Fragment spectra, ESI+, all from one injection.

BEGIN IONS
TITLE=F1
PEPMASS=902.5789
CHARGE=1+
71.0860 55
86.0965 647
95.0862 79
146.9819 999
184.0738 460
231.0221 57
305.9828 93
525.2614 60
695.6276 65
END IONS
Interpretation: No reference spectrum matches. No formula scored well. Small ions: 95.0862 C7H11+, 86.0965 C5H12N+, 71.0860 C5H11+. It comes off at 443 s.

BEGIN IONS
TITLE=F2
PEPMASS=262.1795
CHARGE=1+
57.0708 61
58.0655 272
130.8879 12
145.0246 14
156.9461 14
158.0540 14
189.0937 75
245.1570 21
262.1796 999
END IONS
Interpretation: Best ion formula, uncertain: C16H24NO2+. This scan alone may not settle the call. It comes off at 459 s.
Peak formulas, by exact mass: 262.1796 C16H24NO2+ (precursor); 58.0655 C3H8N+; 57.0708 C4H9+
Ranked candidates for C16H25NO3 [M+H-H2O]+: Axomadol, COc1cccc(C2(O)CC(O)CCC2CN(C)C)c1, p=17%; other, p=83%

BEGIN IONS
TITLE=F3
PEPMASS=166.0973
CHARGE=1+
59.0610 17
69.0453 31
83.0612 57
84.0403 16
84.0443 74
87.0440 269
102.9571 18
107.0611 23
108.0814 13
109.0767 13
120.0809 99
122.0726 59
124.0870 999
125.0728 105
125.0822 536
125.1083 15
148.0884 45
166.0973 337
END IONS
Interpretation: Likely formula C8H11N3O ([M+H]+, ion C8H12N3O+). It comes off at 453 s.
Peak formulas, by exact mass: 166.0973 C8H12N3O+ (precursor); 124.0870 C6H10N3+ (loss of C2H2O); 84.0443 C4H6NO+ (loss of C4H6N2); 83.0612 C4H7N2+ (loss of C4H5NO)
Ranked candidates for C8H11N3O [M+H]+: N-(2,5-dimethylpyrimidin-4-yl)acetamide, CC(=O)Nc1nc(C)ncc1C (in silico), p=9%; CC(=O)Nc1cnc(C)nc1C (in silico), p=4%; CC(=O)Nc1nc(C)cnc1C (in silico), p=4%; other, p=83%

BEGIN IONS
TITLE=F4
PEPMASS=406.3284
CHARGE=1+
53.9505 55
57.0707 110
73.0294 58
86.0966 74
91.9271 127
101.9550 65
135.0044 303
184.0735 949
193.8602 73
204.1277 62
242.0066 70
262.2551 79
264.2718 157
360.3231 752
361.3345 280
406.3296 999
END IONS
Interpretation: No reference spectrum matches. No formula scored well. Precursor loses CH2O2 to 360.3231. Small ions: 86.0966 C5H12N+, 57.0707 C4H9+. It comes off at 456 s.

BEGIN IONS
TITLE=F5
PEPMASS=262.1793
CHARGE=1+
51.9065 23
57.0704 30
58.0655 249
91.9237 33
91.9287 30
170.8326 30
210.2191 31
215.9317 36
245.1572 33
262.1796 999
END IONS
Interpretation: Likely formula C16H23NO2 ([M+H]+, ion C16H24NO2+). This scan alone may not settle the call. It comes off at 439 s.
Peak formulas, by exact mass: 262.1796 C16H24NO2+ (precursor); 58.0655 C3H8N+; 57.0704 C4H9+
Ranked candidates for C16H25NO3 [M+H-H2O]+: Axomadol, COc1cccc(C2(O)CC(O)CCC2CN(C)C)c1, p=10%; other, p=90%

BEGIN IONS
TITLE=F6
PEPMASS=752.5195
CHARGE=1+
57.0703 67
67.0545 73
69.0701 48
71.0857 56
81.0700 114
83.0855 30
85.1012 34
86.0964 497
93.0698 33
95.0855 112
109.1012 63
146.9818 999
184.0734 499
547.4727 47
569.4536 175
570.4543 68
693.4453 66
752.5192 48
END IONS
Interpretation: Likely formula C40H76NO8P ([M+Na]+, ion C40H76NNaO8P+). It comes off at 460 s.
Peak formulas, by exact mass: 752.5192 C40H76NNaO8P+ (precursor); 693.4453 C37H67NaO8P+ (loss of C3H9N); 146.9818 C2H5NaO4P+; 109.1012 C8H13+; 95.0855 C7H11+; 86.0964 C5H12N+; 81.0700 C6H9+; 71.0857 C5H11+; 69.0701 C5H9+; 67.0545 C5H7+; 57.0703 C4H9+

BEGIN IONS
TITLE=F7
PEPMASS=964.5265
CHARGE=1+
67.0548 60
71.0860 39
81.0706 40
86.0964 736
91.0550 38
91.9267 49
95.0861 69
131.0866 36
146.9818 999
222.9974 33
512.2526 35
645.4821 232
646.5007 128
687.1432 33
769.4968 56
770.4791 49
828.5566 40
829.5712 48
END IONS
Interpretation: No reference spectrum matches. No formula scored well. Small ions: 95.0861 C7H11+, 86.0964 C5H12N+, 67.0548 C5H7+. Possible markers: 86.0964 (leucine or isoleucine immonium). It comes off at 452 s.

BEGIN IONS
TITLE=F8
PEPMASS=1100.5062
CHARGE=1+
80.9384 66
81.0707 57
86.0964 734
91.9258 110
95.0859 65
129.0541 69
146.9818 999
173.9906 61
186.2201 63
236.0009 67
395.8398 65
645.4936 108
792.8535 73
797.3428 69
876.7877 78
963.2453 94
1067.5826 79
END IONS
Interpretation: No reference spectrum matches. No formula scored well. Small ions: 95.0859 C7H11+, 86.0964 C5H12N+, 81.0707 C6H9+. Possible markers: 86.0964 (leucine or isoleucine immonium). It comes off at 446 s.

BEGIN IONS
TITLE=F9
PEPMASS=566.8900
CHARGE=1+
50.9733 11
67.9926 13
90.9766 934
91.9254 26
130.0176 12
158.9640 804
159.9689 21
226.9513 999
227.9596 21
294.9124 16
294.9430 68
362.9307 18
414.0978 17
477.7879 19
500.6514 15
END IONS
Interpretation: Likely inorganic or metal-containing ion. It comes off at 449 s.

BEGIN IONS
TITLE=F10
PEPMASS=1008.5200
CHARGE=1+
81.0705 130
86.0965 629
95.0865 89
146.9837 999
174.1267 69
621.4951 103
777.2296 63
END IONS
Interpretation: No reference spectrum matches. No formula scored well. Small ions: 95.0865 C7H11+, 86.0965 C5H12N+, 81.0705 C6H9+. Possible markers: 86.0965 (leucine or isoleucine immonium). It comes off at 439 s.

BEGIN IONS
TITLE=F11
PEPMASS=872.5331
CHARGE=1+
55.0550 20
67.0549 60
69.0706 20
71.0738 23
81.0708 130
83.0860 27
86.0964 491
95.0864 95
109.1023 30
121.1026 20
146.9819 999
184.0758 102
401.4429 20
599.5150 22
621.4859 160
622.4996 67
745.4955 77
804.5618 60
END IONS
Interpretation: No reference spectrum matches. No formula scored well. Small ions: 95.0864 C7H11+, 86.0964 C5H12N+, 81.0708 C6H9+, 67.0549 C5H7+. It comes off at 457 s.

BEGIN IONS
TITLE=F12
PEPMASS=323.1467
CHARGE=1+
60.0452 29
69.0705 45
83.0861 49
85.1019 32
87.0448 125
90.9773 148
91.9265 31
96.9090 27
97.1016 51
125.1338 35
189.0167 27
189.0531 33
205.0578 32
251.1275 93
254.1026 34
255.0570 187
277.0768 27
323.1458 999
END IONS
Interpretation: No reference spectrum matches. No formula scored well. Small ions: 97.1016 C7H13+, 87.0448 C4H7O2+, 85.1019 C6H13+, 83.0861 C6H11+, 69.0705 C5H9+, 60.0452 C2H6NO+. It comes off at 448 s.

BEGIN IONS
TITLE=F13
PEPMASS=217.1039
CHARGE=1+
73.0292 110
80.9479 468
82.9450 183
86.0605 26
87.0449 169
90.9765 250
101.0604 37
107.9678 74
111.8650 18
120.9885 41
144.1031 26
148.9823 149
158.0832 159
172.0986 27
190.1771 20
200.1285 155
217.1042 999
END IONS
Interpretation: Likely inorganic or metal-containing ion. This scan alone may not settle the call. It comes off at 442 s.

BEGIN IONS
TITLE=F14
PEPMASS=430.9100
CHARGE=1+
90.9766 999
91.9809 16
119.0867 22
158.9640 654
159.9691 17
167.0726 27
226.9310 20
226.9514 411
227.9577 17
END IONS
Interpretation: Likely inorganic or metal-containing ion. It comes off at 441 s.

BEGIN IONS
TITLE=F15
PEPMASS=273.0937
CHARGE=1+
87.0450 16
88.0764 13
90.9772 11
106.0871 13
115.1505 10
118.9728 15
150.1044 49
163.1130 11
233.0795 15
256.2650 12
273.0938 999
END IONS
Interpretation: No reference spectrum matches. No formula scored well. Small ions: 87.0450 C4H7O2+. It comes off at 455 s.

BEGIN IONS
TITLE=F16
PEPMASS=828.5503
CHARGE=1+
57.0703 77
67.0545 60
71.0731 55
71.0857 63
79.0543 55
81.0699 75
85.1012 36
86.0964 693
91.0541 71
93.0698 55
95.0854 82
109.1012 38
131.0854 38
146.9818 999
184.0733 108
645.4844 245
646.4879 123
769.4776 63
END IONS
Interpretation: Likely formula C46H80NO8P ([M+Na]+, ion C46H80NNaO8P+). It comes off at 458 s.
Peak formulas, by exact mass: 769.4776 C43H71NaO8P+ (loss of C3H9N); 146.9818 C2H5NaO4P+; 95.0854 C7H11+; 93.0698 C7H9+; 91.0541 C7H7+; 86.0964 C5H12N+; 81.0699 C6H9+; 79.0543 C6H7+; 71.0857 C5H11+; 67.0545 C5H7+; 57.0703 C4H9+

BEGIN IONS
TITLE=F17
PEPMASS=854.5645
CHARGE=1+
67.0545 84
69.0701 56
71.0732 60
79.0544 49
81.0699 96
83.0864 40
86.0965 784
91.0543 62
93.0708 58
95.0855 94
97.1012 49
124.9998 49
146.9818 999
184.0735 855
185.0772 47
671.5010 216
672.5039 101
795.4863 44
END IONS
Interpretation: Likely formula C48H82NO8P ([M+Na]+, ion C48H82NNaO8P+). Class: Glycerophospholipids. It comes off at 461 s.
Peak formulas, by exact mass: 146.9818 C2H5NaO4P+; 97.1012 C7H13+; 95.0855 C7H11+; 93.0708 C7H9+; 91.0543 C7H7+; 86.0965 C5H12N+; 83.0864 C6H11+; 81.0699 C6H9+; 79.0544 C6H7+; 69.0701 C5H9+; 67.0545 C5H7+

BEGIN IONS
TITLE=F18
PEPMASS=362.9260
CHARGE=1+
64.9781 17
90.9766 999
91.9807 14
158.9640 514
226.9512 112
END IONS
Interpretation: Probably not a sample metabolite as such: salt cluster ion, C5H5O10Na6+. It comes off at 454 s.

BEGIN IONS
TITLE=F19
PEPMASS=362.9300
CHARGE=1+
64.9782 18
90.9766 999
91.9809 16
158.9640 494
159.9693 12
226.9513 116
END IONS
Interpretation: Probably not a sample metabolite as such: salt cluster ion, C2H9O10SNa6+. It comes off at 444 s.

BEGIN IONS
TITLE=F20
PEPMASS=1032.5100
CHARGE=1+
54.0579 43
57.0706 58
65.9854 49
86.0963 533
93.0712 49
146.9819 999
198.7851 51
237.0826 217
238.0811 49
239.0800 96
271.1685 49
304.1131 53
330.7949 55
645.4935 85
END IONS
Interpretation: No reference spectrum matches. No formula scored well. Small ions: 86.0963 C5H12N+, 57.0706 C4H9+. Possible markers: 86.0963 (leucine or isoleucine immonium). It comes off at 456 s.

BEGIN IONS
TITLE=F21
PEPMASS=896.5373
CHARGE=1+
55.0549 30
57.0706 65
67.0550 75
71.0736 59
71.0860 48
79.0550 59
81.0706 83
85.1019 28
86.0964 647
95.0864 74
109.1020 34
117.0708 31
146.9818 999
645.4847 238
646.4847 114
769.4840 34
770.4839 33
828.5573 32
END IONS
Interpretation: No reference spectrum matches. No formula scored well. Small ions: 95.0864 C7H11+, 86.0964 C5H12N+, 81.0706 C6H9+, 79.0550 C6H7+, 67.0550 C5H7+, 57.0706 C4H9+. Possible markers: 86.0964 (leucine or isoleucine immonium). It comes off at 442 s.

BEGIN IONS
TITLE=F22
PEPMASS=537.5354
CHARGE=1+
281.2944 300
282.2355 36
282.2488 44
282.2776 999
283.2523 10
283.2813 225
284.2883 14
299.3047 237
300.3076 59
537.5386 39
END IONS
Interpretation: [M+H]+ of C34H68N2O2; a weak lead is N-[2-(hexadecanoylamino)ethyl]hexadecanamide, CCCCCCCCCCCCCCCC(=O)NCCNC(=O)CCCCCCCCCCCCCCC or something close to it. It comes off at 457 s.
Peak formulas, by exact mass: 537.5386 C34H69N2O2+ (precursor); 299.3047 C18H39N2O+; 282.2776 C18H36NO+; 281.2944 C18H37N2+
Ranked candidates for C34H68N2O2 [M+H]+: N-[2-(hexadecanoylamino)ethyl]hexadecanamide, CCCCCCCCCCCCCCCC(=O)NCCNC(=O)CCCCCCCCCCCCCCC, p=68%; other, p=32%

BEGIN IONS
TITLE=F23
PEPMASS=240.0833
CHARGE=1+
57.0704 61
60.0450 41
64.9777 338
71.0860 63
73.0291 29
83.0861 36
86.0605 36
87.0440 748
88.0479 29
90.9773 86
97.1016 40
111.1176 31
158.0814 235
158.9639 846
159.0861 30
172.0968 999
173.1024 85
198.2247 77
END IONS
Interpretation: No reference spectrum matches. No formula scored well. Small ions: 158.0814 C7H12NO3+, 87.0440 C4H7O2+, 71.0860 C5H11+, 57.0704 C4H9+. It comes off at 454 s.

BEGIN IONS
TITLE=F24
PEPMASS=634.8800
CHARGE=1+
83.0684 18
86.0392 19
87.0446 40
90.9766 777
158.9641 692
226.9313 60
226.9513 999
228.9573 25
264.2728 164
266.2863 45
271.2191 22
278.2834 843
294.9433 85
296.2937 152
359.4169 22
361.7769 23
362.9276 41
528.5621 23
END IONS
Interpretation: Likely inorganic or metal-containing ion. It comes off at 439 s.

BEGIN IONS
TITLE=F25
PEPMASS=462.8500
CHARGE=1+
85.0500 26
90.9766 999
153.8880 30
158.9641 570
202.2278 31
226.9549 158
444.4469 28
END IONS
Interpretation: Probably not a sample metabolite as such: salt cluster ion, C4H8O10Cl2Na6K+. It comes off at 452 s.

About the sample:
Sample origin: Homo sapiens
MS platform: Q Exactive
Preparation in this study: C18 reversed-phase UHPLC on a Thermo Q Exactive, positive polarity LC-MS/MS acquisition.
Method: C18 RP-UHPLC, positive mode, Q Exactive
Material: blood plasma
Study: ONR HumanStudy
Keywords: Sleep
